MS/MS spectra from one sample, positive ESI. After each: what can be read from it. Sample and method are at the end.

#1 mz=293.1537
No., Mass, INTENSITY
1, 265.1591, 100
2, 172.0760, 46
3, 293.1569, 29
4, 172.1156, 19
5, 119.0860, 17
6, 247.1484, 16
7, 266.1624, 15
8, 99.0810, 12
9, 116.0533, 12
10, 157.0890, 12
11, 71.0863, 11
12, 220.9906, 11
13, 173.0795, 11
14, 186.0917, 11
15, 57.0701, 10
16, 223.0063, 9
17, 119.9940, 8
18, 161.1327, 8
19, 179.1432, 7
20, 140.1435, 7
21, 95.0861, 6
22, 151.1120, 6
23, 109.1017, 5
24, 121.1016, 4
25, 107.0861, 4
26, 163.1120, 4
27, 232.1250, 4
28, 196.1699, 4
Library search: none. Tentative formulas, best first: C12H25N2O4S+ (62% of fragment height). Losses from the precursor: CO to 265.1591, CH2O2 to 247.1484. By mass alone: 161.1327 C12H17+, 140.1435 C9H18N+, 119.0860 C9H11+, 109.1017 C8H13+, 99.0810 C6H11O+, 95.0861 C7H11+, 71.0863 C5H11+, 57.0701 C4H9+. It comes off at 1579 s.

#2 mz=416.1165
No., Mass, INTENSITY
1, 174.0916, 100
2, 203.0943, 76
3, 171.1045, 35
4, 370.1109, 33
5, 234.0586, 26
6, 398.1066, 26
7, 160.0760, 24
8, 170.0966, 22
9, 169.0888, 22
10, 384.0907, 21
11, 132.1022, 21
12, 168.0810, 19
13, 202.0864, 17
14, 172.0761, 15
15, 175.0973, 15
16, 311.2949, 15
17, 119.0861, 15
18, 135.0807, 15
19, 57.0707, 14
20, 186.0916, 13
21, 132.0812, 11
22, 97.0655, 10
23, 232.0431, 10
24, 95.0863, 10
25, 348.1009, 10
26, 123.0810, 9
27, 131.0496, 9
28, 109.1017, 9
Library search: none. Tentative formulas, best first: C12H22N3O13+ (92% of fragment height). Losses from the precursor: H2O to 398.1066, CH4O to 384.0907. By mass alone: 132.0812 C9H10N+, 123.0810 C8H11O+, 119.0861 C9H11+, 109.1017 C8H13+, 97.0655 C6H9O+, 95.0863 C7H11+, 57.0707 C4H9+. It comes off at 1578 s.

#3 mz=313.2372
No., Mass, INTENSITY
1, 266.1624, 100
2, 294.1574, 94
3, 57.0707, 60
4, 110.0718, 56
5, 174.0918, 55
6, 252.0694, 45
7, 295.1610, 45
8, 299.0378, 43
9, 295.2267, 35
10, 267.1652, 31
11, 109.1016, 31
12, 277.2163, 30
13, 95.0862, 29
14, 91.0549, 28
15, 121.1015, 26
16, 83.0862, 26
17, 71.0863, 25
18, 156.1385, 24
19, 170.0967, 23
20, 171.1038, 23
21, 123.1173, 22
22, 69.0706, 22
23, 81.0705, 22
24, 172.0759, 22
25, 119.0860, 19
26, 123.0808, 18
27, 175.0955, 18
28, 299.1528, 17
Best ion formula, uncertain: C18H33O4+. It comes off at 1579 s.

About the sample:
Source given for the study: environmental samples
Material: fracking fluid
Method: amino acid targeted analysis
Dataset: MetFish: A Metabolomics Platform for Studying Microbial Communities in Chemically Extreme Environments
